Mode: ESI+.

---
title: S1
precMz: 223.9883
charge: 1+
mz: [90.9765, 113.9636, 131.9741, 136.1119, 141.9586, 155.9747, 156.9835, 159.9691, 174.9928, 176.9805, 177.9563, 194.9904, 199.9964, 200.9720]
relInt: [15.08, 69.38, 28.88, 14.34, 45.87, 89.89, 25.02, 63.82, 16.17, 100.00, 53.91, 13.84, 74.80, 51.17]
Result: Reads as inorganic or metal-containing ion. Confidence 0.80. Retention 6.4 min.

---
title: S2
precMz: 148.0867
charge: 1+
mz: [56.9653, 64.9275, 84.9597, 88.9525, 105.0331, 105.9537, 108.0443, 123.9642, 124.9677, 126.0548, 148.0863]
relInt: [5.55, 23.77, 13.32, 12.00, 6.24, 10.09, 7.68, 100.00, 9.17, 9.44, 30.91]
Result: Best ion formula, uncertain: C8H10N3+. This spectrum alone may not be enough to confirm it. Some main peaks are unassigned, so the spectrum may be mixed. Retention 6.5 min.

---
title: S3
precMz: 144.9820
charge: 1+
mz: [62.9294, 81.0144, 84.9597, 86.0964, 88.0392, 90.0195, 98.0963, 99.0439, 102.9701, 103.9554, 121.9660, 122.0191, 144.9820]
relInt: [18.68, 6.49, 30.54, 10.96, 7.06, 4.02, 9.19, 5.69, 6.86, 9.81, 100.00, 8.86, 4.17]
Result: Reads as inorganic or metal-containing ion. Confidence 0.80. Retention 6.3 min.

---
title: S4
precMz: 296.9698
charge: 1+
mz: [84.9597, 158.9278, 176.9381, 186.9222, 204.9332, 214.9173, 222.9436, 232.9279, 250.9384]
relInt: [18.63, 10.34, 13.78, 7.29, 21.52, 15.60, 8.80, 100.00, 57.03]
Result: Reads as inorganic or metal-containing ion. Confidence 0.80. Retention 6.3 min.

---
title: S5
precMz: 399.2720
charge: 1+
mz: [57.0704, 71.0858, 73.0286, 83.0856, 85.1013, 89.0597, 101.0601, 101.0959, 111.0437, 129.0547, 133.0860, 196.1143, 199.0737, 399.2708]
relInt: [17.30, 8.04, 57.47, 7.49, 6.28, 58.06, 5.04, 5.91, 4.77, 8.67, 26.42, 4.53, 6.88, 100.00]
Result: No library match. Ranked ion formulas (unconfirmed): C22H39O6+, score 0.28; C20H40NaO6+, score 0.08. Small ions: 133.0860 C6H13O3+, 129.0547 C6H9O3+, 101.0601 C5H9O2+, 89.0597 C4H9O2+, 85.1013 C6H13+, 83.0856 C6H11+, 73.0286 C3H5O2+, 71.0858 C5H11+, 57.0704 C4H9+. Commonly read as 133.0860 (polyethylene glycol unit), 89.0597 (polyethylene glycol unit), though other structures fit. Retention 6.2 min.

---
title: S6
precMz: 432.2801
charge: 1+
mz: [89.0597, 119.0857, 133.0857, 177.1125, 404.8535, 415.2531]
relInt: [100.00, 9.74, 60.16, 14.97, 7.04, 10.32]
annotation: ["C4H9O2+ from *CCOCCO", "C9H11+", "C6H13O3+ from *CCOCCOCCO", "C8H17O4+ from *CCOCCOCCOCCO", null, "C18H39O10+"]
Result: [M+NH4]+ of C18H38O10, probably Nonaethylene glycol, OCCOCCOCCOCCOCCOCCOCCOCCOCCO. Class: Organooxygen compounds. Confidence 0.87. Retention 6.4 min.
Structure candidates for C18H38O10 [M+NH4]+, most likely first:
  Nonaethylene glycol, OCCOCCOCCOCCOCCOCCOCCOCCOCCO (87%)
  something else (13%)

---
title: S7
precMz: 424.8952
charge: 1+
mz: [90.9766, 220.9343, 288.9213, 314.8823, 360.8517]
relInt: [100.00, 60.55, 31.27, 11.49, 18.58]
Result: Reads as inorganic or metal-containing ion. This scan alone may not settle the call. Confidence 0.62. Retention 6.2 min.

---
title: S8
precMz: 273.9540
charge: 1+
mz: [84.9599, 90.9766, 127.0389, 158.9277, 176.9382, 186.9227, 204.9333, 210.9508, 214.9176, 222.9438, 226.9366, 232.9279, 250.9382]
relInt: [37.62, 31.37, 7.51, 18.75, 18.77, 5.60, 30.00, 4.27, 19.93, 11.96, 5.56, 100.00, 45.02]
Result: Reads as inorganic or metal-containing ion. Confidence 0.80. Retention 6.3 min.

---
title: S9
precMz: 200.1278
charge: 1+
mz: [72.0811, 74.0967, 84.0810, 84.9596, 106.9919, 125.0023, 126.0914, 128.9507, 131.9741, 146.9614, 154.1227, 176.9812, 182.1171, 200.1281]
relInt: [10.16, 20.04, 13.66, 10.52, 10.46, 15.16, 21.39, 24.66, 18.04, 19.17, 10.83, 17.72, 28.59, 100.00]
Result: Ion formula C10H18NO3+; adduct and structure open. Retention 6.4 min.

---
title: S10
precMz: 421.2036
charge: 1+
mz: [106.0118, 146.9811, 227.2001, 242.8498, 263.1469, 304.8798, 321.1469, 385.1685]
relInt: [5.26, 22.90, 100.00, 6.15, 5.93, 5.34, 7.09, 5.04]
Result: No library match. Ranked ion formulas (unconfirmed): C23H33O5S+, score 0.13. Retention 6.4 min.

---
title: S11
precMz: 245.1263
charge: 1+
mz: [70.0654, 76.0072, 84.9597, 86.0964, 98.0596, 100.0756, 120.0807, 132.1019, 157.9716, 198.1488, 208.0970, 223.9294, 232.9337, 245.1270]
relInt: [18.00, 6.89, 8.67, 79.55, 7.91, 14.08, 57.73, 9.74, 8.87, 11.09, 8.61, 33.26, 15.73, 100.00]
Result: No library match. No formula scored well. Small ions: 132.1019 C6H14NO2+, 120.0807 C8H10N+, 100.0756 C5H10NO+, 86.0964 C5H12N+, 70.0654 C4H8N+. Commonly read as 120.0807 (phenylalanine immonium), 86.0964 (leucine or isoleucine immonium), 70.0654 (proline immonium), though other structures fit. Retention 6.5 min.

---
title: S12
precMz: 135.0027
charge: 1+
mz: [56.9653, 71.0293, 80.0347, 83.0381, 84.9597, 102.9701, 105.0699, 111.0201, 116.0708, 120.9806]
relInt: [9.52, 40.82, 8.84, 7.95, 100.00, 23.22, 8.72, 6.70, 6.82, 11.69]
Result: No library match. No formula scored well. Retention 6.3 min.

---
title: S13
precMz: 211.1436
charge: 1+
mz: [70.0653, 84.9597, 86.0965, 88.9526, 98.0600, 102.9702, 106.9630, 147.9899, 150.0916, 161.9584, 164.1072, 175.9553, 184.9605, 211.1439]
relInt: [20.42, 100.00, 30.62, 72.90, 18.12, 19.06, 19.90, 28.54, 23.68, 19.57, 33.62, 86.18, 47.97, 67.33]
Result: Best ion formula, uncertain: C11H19N2O2+. This scan alone may not settle the call. Some main peaks are unassigned, so the spectrum may be mixed. Retention 6.5 min.

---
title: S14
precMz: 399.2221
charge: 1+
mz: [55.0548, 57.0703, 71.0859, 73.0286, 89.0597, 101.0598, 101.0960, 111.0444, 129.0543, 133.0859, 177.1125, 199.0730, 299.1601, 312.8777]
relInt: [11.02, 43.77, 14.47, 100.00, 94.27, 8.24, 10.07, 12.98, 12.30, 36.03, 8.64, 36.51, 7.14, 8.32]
annotation: ["C4H7+", "C4H9+", "C5H11+", "C3H5O2+", "C4H9O2+", "C5H9O2+", "C6H13O+", "C6H7O2+", "C6H9O3+", "C6H13O3+", "C8H17O4+", null, null, null]
Result: Best ion formula, uncertain: C17H35O10+. Confidence 0.63. Retention 6.5 min.
Structure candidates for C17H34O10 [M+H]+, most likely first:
  O=C(O)CCOCCOCCOCCOCCOCCOCCOCCO (36%)
  something else (64%)

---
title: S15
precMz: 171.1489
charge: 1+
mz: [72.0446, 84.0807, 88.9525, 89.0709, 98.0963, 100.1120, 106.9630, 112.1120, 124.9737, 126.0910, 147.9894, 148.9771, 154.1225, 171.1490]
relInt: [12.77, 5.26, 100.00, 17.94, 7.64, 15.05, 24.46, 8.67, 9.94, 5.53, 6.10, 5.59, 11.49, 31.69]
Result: Best ion formula, uncertain: C9H19N2O+. Some main peaks are unassigned, so the spectrum may be mixed. Retention 6.4 min.

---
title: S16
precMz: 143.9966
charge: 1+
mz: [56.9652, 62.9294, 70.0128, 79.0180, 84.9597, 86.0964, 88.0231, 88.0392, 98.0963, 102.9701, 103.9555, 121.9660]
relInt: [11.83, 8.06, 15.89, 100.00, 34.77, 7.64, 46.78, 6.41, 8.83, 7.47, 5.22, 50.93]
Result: Reads as inorganic or metal-containing ion. This scan alone may not settle the call. Confidence 0.78. Retention 6.3 min.

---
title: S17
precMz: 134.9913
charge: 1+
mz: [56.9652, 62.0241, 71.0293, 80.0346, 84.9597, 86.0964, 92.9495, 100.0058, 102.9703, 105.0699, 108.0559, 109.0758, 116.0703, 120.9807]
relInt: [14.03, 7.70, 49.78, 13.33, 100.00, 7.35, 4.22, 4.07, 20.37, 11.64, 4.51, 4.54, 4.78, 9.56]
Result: Reads as inorganic or metal-containing ion. This scan alone may not settle the call. Confidence 0.78. Retention 6.4 min.

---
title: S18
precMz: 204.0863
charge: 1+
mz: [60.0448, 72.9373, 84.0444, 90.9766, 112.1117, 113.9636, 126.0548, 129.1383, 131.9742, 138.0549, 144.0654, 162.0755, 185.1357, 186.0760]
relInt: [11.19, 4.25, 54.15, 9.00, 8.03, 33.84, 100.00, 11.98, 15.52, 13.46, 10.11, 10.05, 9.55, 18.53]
annotation: ["C2H6NO+", null, "C4H6NO+", null, null, null, "C6H8NO2+", null, null, "C7H8NO2+", "C6H10NO3+", "C6H12NO4+", null, "C8H12NO4+"]
Result: [M+H-H2O]+ of C8H15NO6; a weak lead is N-acetylglucosamine, CC(=O)NC1C(O)OC(CO)C(O)C1O or something close to it. Confidence 0.50. Retention 6.5 min.
Structure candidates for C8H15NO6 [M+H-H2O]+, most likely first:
  N-acetylglucosamine, CC(=O)NC1C(O)OC(CO)C(O)C1O (15%)
  something else (85%)

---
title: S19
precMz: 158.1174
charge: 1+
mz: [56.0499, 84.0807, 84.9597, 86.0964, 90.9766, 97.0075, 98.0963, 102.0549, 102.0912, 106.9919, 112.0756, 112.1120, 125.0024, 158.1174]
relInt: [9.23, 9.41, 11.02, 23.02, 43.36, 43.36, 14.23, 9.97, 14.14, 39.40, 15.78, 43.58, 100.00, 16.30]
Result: Likely formula C8H15NO2 ([M+H]+, ion C8H16NO2+). Some main peaks are unassigned, so the spectrum may be mixed. Retention 6.6 min.

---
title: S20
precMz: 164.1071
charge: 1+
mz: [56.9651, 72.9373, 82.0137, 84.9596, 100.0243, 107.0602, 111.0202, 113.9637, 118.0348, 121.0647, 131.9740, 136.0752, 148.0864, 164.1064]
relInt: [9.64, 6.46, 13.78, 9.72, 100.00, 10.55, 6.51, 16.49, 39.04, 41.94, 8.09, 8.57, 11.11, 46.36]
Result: Best ion formula, uncertain: C10H14NO+. This scan alone may not settle the call. Some main peaks are unassigned, so the spectrum may be mixed. Retention 6.3 min.

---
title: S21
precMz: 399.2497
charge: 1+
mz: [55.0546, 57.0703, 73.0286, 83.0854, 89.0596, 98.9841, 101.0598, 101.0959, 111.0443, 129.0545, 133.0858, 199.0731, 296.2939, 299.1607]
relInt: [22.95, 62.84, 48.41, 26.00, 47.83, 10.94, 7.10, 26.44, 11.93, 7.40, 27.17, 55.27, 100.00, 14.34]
annotation: ["C4H7+", "C4H9+ from *CCCC", "C3H5O2+", "C6H11+", "C4H9O2+", "H4O4P+", "C5H9O2+", "C6H13O+ from *CCOCCCC", "C6H7O2+", "C6H9O3+", "C6H13O3+", "C6H16O5P+", null, "C12H28O6P+ from *OP(=O)(OCCOCCCC)OCCOCCCC"]
Result: [M+H]+ of C18H39O7P, probably Tri(butoxyethyl)phosphate, CCCCOCCOP(=O)(OCCOCCCC)OCCOCCCC. Confidence 0.73. Retention 6.4 min.
Structure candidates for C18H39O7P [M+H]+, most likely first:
  Tri(butoxyethyl)phosphate, CCCCOCCOP(=O)(OCCOCCCC)OCCOCCCC (73%)
  something else (27%)

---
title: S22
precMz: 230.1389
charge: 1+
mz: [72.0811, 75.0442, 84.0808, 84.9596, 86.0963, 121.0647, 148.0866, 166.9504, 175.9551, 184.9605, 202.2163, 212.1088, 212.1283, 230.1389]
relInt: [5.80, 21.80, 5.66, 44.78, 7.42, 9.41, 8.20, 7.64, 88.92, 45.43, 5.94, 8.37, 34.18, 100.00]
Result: Best ion formula, uncertain: C11H20NO4+. Another ion of the same compound would help confirm this. Some main peaks are unassigned, so the spectrum may be mixed. Retention 6.5 min.

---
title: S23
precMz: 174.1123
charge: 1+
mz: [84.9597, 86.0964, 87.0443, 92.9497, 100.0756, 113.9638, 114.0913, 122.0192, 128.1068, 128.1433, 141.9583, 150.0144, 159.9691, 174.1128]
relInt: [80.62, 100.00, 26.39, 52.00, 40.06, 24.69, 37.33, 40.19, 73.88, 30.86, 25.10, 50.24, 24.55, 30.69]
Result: Likely formula C8H15NO3 ([M+H]+, ion C8H16NO3+). Retention 6.4 min.

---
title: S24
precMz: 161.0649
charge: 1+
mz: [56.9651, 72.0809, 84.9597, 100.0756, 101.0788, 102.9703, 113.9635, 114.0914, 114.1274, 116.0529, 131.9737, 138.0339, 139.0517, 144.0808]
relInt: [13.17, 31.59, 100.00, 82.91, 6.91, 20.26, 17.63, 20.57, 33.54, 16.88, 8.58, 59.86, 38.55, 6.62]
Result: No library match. No formula scored well. Retention 6.4 min.

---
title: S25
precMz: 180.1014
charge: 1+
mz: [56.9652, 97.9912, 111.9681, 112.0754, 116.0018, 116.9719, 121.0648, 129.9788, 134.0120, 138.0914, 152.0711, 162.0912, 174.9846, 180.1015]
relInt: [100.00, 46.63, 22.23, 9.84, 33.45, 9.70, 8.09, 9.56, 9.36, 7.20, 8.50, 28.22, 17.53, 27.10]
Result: Likely formula C10H13NO2 ([M+H]+, ion C10H14NO2+). Some main peaks are unassigned, so the spectrum may be mixed. Retention 6.5 min.

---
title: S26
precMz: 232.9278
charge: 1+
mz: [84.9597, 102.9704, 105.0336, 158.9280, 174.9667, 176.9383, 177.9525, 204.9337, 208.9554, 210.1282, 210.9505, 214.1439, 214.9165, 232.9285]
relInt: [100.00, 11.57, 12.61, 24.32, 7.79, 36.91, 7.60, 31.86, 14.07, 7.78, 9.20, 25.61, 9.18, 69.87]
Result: Reads as inorganic or metal-containing ion. Confidence 0.80. Retention 6.2 min.

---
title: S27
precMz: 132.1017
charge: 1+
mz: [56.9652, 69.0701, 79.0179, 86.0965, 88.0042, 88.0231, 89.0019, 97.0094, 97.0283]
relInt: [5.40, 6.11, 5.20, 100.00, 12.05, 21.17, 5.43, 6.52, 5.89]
annotation: [null, "C5H9+", null, "C5H12N+", null, null, null, null, null]
Result: [M+H]+ of C6H13NO2; a weak lead is Leucine, CC(C)CC(N)C(=O)O or something close to it. Class: Carboxylic acids and derivatives. Confidence 0.50. Retention 6.3 min.
Structure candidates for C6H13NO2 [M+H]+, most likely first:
  Leucine, CC(C)CC(N)C(=O)O (50%)
  Isoleucine, CCC(C)C(N)C(=O)O (8%)
  Norleucine, CCCCC(N)C(=O)O (3%)
  something else (39%)

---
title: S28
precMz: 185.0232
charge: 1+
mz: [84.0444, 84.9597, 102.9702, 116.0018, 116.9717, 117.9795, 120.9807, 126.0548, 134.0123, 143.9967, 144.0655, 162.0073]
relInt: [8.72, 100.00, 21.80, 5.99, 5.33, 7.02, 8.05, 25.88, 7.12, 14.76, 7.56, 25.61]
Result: Probably not a sample metabolite as such: calcium adduct ion, CaC5H9N2O3+. Confidence 0.68. Retention 6.2 min.

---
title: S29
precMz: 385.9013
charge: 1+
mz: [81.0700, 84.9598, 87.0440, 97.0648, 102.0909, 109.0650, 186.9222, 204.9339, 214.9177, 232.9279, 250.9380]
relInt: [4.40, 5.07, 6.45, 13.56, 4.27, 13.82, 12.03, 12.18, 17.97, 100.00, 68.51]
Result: Reads as inorganic or metal-containing ion. Confidence 0.80. Retention 6.4 min.

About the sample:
Acquired on: Q Exactive
Study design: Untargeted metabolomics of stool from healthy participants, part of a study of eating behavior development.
Run type: blank
Method: C18 RP-UHPLC, Q Exactive, positive mode
Project: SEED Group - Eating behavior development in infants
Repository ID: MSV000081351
